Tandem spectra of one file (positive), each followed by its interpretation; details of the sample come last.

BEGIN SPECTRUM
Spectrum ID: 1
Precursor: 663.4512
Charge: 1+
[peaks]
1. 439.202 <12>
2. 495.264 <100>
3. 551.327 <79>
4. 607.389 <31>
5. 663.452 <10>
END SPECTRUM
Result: Main product ions: 607.389 C38H56O4P+, 551.327 C34H48O4P+, 495.264 C30H40O4P+, 439.202 C26H32O4P+. Likely Tris(2,4-di-tert-butylphenyl)phosphate, CC(C)(C)c1ccc(OP(=O)(Oc2ccc(C(C)(C)C)cc2C(C)(C)C)Oc2ccc(C(C)(C)C)cc2C(C)(C)C)c(C(C)(C)C)c1 or a close isomer (C42H63O4P, [M+H]+). Likely class: Organic phosphoric acids and derivatives. Confidence 0.75. Retention time: 61.2 min.
Ranked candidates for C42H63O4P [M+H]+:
Tris(2,4-di-tert-butylphenyl)phosphate, CC(C)(C)c1ccc(OP(=O)(Oc2ccc(C(C)(C)C)cc2C(C)(C)C)Oc2ccc(C(C)(C)C)cc2C(C)(C)C)c(C(C)(C)C)c1 (0.40)
tris(3,5-ditert-butylphenyl) phosphate, CC(C)(C)c1cc(OP(=O)(Oc2cc(C(C)(C)C)cc(C(C)(C)C)c2)Oc2cc(C(C)(C)C)cc(C(C)(C)C)c2)cc(C(C)(C)C)c1 (0.04)
something else (0.56)

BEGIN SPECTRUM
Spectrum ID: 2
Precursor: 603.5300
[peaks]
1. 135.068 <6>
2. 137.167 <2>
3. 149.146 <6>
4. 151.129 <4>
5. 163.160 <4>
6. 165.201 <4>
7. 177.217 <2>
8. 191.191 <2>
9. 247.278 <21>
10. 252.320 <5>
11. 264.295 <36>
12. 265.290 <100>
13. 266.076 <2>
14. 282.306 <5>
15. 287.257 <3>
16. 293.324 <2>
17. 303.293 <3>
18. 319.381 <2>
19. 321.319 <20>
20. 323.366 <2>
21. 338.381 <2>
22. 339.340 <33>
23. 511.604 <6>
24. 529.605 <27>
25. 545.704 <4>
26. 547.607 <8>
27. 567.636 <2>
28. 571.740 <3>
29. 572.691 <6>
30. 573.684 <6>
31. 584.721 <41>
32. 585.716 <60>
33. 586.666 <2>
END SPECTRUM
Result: Composition C39H71O4+; not identified further. A better scan would help confirm this. Some main peaks are unassigned, so the spectrum may be mixed. Retention time: 61.2 min.

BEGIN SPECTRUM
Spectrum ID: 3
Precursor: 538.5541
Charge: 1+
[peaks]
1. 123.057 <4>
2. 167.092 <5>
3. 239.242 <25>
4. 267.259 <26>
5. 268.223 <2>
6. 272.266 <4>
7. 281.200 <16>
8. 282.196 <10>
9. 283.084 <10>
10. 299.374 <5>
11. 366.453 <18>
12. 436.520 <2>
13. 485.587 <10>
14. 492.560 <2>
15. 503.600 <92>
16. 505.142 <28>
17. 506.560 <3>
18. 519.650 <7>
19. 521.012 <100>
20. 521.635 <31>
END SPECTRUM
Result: Ion formula probably C35H72NO2+. Some main peaks are unassigned, so the spectrum may be mixed. Retention time: 61.2 min.

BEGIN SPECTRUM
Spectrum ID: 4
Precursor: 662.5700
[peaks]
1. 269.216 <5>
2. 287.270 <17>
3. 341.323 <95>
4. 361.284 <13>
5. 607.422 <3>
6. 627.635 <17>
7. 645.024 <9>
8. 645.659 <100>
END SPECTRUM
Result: Ion formula probably C41H76NO5+. A better scan would help confirm this. Some main peaks are unassigned, so the spectrum may be mixed. Retention time: 61.3 min.

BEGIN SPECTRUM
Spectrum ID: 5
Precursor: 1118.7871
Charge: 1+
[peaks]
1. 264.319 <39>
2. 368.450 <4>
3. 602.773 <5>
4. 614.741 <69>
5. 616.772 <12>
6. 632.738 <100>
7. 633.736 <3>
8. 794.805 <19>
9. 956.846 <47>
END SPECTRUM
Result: Composition C60H112NO17+; not identified further. A better scan would help confirm this. Some main peaks are unassigned, so the spectrum may be mixed. Retention time: 61.3 min.

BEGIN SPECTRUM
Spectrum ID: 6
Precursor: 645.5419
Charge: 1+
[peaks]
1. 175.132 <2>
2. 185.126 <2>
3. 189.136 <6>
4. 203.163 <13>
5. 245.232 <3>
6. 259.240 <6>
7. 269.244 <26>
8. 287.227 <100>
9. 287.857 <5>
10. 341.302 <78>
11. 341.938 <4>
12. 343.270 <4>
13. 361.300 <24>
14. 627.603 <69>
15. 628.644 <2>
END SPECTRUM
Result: Ion formula probably C41H73O5+. A better scan would help confirm this. Some main peaks are unassigned, so the spectrum may be mixed. Retention time: 61.3 min.

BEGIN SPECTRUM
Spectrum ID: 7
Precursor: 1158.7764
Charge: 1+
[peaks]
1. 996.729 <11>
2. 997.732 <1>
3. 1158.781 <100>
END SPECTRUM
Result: [M+Na]+ of C60H113NO18; a weak lead is CCCCCCCCCCCCCC=CC(O)C(COC1OC(CO)C(O)C(OC2OC(CO)C(O)C(O)C2O)C1OC1OC(CO)C(O)C(O)C1O)NC(=O)CCCCCCCCCCCCCCCCCCCCCCC or something close to it. Confidence 0.52. Retention time: 61.4 min.
Ranked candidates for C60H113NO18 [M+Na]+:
CCCCCCCCCCCCCC=CC(O)C(COC1OC(CO)C(O)C(OC2OC(CO)C(O)C(O)C2O)C1OC1OC(CO)C(O)C(O)C1O)NC(=O)CCCCCCCCCCCCCCCCCCCCCCC (0.28)
CCCCCCCCCCCCCC=CC(O)C(COC1OC(COC2OC(CO)C(OC3OC(CO)C(O)C(O)C3O)C(O)C2O)C(O)C(O)C1O)NC(=O)CCCCCCCCCCCCCCCCCCCCCCC (0.09)
CCCCCCCCCCCCCC=CC(O)C(COC1OC(CO)C(OC2OC(CO)C(OC3OC(CO)C(O)C(O)C3O)C(O)C2O)C(O)C1O)NC(=O)CCCCCCCCCCCCCCCCCCCCCCC (0.07)
iGb3Cer d18:1/24:0, CCCCCCCCCCCCCC=CC(O)C(COC1OC(CO)C(OC2OC(CO)C(O)C(OC3OC(CO)C(O)C(O)C3O)C2O)C(O)C1O)NC(=O)CCCCCCCCCCCCCCCCCCCCCCC (0.05)
something else (0.51)

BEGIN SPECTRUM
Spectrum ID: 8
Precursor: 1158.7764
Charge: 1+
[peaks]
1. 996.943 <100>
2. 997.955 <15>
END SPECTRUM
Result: Ion formula probably C60H113NNaO18+. A better scan would help confirm this. Retention time: 61.4 min.

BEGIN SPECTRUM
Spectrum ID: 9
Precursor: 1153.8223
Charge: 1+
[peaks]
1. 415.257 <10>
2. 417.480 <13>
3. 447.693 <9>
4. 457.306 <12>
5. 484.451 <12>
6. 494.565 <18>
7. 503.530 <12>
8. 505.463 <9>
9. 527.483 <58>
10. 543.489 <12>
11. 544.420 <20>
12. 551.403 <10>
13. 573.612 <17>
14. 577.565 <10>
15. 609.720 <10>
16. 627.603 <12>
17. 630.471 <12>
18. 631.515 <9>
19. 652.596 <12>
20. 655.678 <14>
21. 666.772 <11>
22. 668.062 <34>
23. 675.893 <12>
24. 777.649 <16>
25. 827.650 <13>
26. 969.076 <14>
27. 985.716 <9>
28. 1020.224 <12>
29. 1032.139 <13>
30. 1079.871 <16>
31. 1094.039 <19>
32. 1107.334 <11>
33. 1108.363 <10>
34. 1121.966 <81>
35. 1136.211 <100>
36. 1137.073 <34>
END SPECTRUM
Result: Ion formula probably C60H117N2O18+. Another ion of the same compound would help confirm this. Some main peaks are unassigned, so the spectrum may be mixed. Retention time: 61.4 min.

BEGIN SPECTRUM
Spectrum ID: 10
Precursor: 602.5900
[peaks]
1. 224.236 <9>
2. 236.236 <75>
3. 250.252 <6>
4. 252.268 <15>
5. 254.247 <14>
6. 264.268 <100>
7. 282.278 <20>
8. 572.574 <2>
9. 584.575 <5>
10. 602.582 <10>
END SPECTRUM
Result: Likely inorganic or metal-containing ion. A better scan would help confirm this. Confidence 0.61. Retention time: 61.4 min.

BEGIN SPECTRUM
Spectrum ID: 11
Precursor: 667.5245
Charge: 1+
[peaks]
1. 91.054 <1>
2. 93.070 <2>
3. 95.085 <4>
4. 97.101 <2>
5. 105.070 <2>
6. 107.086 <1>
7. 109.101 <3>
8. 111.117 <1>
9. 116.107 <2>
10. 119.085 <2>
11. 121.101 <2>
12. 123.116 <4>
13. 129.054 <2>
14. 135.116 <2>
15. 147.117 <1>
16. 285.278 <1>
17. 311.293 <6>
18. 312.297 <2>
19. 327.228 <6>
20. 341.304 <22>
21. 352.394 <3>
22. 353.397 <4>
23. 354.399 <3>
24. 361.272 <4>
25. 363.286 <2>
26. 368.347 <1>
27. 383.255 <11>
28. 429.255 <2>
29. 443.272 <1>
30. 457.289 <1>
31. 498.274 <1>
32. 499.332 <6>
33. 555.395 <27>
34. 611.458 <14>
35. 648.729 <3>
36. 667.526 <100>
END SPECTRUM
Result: Fragment formulas: 383.255 C23H36NaO3+, 341.304 C21H41O3+. Composition C41H72NaO5+; not identified further. Confidence 0.97. Retention time: 61.5 min.

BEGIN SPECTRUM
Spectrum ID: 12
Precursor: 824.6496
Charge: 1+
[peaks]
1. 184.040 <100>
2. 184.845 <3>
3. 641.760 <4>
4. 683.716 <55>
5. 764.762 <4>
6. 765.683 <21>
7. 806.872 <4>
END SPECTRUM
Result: Ion C48H91NO7P+, likely [M+H]+ of C48H90NO7P; structure open. A better scan would help confirm this. Confidence 0.76. Retention time: 61.6 min.

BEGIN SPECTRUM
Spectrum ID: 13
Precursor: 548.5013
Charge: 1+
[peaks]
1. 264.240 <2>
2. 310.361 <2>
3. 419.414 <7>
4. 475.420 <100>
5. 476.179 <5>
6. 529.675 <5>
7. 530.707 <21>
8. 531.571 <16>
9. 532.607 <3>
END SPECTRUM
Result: Ion formula probably C35H66NO3+. A better scan would help confirm this. Some main peaks are unassigned, so the spectrum may be mixed. Retention time: 61.7 min.

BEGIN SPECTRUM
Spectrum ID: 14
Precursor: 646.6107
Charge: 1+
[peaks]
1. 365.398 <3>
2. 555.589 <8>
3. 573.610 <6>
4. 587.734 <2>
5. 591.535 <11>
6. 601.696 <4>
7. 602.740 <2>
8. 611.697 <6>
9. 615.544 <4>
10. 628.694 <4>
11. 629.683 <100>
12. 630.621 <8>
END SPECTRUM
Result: Likely inorganic or metal-containing ion. Confidence 0.65. Retention time: 61.8 min.

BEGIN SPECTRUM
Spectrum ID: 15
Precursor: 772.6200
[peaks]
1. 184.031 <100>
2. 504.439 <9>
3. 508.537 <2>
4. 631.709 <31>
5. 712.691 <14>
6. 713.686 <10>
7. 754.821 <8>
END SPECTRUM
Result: A weak lead: PC O-36:2, C44H86NO7P, [M+H]+. A better scan would help confirm this. Confidence 0.67. Retention time: 61.8 min.

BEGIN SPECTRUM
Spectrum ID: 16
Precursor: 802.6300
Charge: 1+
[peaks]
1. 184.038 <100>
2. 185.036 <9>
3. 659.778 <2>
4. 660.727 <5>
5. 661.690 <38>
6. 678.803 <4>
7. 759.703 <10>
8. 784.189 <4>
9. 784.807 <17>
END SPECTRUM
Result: Fragment formulas: 185.036 C8H10O3P+, 184.038 C11H6NO2+. A weak lead: PE 40:1, C45H88NO8P, [M+H]+. Confidence 0.51. Retention time: 61.8 min.

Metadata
Organism or sample type: Homo sapiens
MS platform: LTQ Orbitrap Velos
Preparation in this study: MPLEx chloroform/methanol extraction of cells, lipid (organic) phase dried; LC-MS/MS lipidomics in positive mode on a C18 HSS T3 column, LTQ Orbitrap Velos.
Treatment: mock infection (control)
Material: primary lung fibroblasts
Method: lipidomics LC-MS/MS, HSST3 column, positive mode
Time: 48 h
Project: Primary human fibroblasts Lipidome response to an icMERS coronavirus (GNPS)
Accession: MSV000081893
